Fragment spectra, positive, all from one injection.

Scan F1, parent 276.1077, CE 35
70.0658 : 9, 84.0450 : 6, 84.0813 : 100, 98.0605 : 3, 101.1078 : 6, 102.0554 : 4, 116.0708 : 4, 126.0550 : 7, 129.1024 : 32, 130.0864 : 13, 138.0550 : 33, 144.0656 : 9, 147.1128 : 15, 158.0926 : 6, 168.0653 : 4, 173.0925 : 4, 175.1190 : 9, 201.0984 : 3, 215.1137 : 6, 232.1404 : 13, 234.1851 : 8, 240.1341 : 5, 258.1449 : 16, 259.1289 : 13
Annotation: Main product ions: 138.0550 C7H8NO2+, 130.0864 C6H12NO2+, 84.0813 C5H10N+. Tentative composition C11H18NO7+. The spectrum may be mixed. RT 665 s.
Chance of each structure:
CC(O)=NC1C2OCC(O2)C(O)C1OC(C)C(=O)O as [M+H]+: 0.07
N-Acetylmuramic Acid, CC(=O)NC1C(O)OC(CO)C(O)C1OC(C)C(=O)O as [M+H-H2O]+: 0.05
C=CC(=O)N(C(C)=O)C1C(O)OC(CO)C(O)C1O as [M+H]+: 0.04
none of these: 0.84

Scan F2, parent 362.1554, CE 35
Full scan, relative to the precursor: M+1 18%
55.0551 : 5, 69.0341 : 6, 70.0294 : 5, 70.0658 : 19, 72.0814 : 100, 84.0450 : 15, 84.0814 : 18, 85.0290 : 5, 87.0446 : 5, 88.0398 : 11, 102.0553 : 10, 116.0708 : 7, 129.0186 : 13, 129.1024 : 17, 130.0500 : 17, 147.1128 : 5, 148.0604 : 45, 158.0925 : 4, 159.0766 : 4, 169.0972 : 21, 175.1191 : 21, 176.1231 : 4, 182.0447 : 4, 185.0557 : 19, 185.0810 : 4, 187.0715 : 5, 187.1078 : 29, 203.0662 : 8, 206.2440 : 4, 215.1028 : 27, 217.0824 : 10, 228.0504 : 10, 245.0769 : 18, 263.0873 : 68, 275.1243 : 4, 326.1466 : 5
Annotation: Fragment formulas: 263.0873 C9H15N2O7+, 187.1078 C8H15N2O3+, 148.0604 C5H10NO4+, 72.0814 C4H10N+. Tentatively Val-Asp-Glu, CC(C)C(N)C(=O)NC(CC(=O)O)C(=O)NC(CCC(=O)O)C(=O)O or a related isomer (C14H23N3O8, [M+H]+). Class: Polypeptides. RT 655 s.
Chance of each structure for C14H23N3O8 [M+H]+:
Val-Asp-Glu, CC(C)C(N)C(=O)NC(CC(=O)O)C(=O)NC(CCC(=O)O)C(=O)O: 0.36
none of these: 0.64

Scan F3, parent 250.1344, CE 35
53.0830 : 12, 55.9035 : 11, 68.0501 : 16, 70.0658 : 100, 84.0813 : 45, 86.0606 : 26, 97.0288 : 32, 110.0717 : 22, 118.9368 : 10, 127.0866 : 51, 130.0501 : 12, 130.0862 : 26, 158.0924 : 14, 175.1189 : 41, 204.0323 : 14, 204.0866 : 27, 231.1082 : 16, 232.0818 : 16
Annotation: Fragments with one fitting formula: 127.0866 C6H11N2O+, 84.0813 C5H10N+, 70.0658 C4H8N+. No confident formula. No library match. RT 658 s.

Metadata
Organism or sample type: Bacteroides thetaiotaomicron
MS platform: Thermo Q-Exactive HF
Treatment: 13C-labelled inulin tracer
Strain: ATCC 29148
Method: HILIC-HRMS
Time: 24 h
Material: microbial cells
Sample: sample source: Bacteroides thetaiotaomicron cells
Study: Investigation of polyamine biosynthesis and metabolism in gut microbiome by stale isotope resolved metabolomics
